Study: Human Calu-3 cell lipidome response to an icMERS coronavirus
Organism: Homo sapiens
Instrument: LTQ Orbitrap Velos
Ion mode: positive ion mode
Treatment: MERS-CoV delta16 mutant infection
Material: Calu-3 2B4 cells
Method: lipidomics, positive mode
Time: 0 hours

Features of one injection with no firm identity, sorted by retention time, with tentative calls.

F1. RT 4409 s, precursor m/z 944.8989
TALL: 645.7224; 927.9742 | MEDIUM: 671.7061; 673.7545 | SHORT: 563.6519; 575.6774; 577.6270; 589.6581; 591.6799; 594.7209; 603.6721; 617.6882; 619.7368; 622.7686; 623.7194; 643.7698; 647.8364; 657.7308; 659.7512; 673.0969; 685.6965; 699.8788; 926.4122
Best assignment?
Ion formula probably C61H118NO5+. This scan alone may not settle the call.

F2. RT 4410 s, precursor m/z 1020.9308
TALL: 1003.9336 [C67H121NO4+•] | MEDIUM: 673.7399; 721.6884 [C50H89O2+]; 737.8788; 738.7588 [C52H98O+•]; 1003.2493 | SHORT: 311.3303; 313.3100; 625.5868; 626.6885; 627.5634; 637.6676; 647.8011; 651.7332; 652.7093; 653.6622 [C46H85O+]; 654.7383; 655.6562; 663.7206; 671.6683; 675.7599; 681.7066; 682.6041; 692.7550; 709.8633; 710.6928; 716.8247; 719.8698; 736.8450; 739.5817; 747.7589; 907.7979; 984.8028; 986.1497; 992.6104; 1004.5916
What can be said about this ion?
Ion formula probably C67H122NO5+.

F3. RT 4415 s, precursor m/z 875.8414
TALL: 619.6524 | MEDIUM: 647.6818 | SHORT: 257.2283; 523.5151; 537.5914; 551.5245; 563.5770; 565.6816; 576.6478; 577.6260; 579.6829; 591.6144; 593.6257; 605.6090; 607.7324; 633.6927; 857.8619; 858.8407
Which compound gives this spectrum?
Ion formula C57H111O5+; adduct and structure open. This scan alone may not settle the call. Some main peaks are unassigned, so the spectrum may be mixed.

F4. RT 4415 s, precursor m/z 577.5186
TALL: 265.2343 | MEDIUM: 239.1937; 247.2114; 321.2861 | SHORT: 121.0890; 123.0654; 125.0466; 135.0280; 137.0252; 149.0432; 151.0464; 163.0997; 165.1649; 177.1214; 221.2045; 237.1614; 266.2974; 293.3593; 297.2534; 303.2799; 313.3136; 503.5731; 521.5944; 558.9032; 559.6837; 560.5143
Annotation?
Ion formula probably C37H69O4+. This scan alone may not settle the call.

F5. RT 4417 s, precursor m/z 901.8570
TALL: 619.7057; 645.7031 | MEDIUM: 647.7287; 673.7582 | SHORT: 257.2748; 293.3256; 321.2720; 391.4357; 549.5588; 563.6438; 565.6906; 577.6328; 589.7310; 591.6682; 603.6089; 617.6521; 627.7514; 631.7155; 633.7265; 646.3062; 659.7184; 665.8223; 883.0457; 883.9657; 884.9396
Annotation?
Ion formula C59H113O5+; adduct and structure open. This scan alone may not settle the call.

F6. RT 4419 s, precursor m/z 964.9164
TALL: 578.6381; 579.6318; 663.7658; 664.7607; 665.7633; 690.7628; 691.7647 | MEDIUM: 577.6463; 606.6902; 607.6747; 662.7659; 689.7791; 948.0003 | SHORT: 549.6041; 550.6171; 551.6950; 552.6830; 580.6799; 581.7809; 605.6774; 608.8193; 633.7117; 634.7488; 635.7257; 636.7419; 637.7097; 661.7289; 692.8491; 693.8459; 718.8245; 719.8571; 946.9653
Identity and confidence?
Ion formula probably C61H120NO6+. The selected precursor is its M+2 isotope peak.

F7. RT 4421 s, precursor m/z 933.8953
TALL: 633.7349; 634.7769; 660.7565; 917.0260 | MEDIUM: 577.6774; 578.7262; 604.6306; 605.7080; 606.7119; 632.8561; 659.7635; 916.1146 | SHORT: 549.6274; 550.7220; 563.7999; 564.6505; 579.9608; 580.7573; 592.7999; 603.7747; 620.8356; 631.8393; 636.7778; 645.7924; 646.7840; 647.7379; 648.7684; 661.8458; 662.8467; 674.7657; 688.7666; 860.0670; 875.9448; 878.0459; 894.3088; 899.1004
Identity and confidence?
Ion formula probably C59H117N2O5+. This scan alone may not settle the call.

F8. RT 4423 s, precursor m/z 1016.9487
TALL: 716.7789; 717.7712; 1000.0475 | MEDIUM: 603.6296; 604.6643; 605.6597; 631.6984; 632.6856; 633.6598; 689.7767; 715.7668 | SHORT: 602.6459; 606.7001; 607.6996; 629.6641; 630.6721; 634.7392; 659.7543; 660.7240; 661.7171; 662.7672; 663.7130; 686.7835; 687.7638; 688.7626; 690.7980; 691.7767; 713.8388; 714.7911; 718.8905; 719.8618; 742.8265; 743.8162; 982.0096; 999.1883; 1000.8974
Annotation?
Ion formula probably C65H124NO6+. Class: Glycerolipids. The selected precursor is its M+2 isotope peak.

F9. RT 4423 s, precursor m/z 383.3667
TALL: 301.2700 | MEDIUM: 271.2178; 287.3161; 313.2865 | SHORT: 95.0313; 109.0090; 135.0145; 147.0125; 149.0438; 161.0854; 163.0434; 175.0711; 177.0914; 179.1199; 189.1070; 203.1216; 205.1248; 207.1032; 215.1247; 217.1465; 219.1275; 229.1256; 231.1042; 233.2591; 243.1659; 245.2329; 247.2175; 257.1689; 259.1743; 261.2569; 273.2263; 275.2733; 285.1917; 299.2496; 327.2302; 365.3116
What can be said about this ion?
Ion formula C28H47+; adduct and structure open. This scan alone may not settle the call. Some main peaks are unassigned, so the spectrum may be mixed.

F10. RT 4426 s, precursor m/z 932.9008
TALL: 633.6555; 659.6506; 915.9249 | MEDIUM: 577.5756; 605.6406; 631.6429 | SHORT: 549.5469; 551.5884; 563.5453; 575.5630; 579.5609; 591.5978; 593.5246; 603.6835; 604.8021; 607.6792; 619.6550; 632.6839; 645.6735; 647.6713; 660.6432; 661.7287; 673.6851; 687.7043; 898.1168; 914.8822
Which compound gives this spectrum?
Ion formula probably C60H118NO5+.

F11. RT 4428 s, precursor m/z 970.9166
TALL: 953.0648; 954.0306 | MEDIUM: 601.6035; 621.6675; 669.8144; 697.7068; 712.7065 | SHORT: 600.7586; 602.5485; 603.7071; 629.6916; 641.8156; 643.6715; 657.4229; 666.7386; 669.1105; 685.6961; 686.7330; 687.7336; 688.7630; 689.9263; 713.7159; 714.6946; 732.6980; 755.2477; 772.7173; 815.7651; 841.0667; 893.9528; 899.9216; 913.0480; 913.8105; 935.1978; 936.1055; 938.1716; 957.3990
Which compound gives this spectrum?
Ion formula probably C63H120NO5+. This scan alone may not settle the call.

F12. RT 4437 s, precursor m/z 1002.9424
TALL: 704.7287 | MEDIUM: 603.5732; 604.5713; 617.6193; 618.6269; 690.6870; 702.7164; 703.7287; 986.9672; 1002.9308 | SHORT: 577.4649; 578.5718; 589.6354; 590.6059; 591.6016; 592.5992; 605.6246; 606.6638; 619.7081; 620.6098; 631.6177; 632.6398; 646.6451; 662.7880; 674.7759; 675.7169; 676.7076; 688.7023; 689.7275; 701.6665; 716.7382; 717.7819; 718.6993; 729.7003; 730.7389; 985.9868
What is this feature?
Ion formula probably C64H124NO6+.

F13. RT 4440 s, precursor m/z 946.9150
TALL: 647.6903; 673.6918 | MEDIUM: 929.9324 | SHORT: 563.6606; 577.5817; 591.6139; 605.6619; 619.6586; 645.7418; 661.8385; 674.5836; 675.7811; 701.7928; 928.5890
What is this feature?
Ion formula probably C61H120NO5+. This scan alone may not settle the call.

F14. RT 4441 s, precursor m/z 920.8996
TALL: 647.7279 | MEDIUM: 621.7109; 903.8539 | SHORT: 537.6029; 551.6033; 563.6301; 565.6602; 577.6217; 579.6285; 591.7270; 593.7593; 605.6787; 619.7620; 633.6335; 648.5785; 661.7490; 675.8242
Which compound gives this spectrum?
Ion formula probably C59H118NO5+. This scan alone may not settle the call.

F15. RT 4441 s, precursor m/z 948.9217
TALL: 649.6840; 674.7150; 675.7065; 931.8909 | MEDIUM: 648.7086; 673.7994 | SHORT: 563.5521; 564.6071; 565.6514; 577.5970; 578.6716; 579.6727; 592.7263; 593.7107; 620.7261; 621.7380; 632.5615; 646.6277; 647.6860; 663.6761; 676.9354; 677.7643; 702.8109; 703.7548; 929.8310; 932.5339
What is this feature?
Ion formula probably C61H120NO5+. The selected precursor is its M+2 isotope peak.
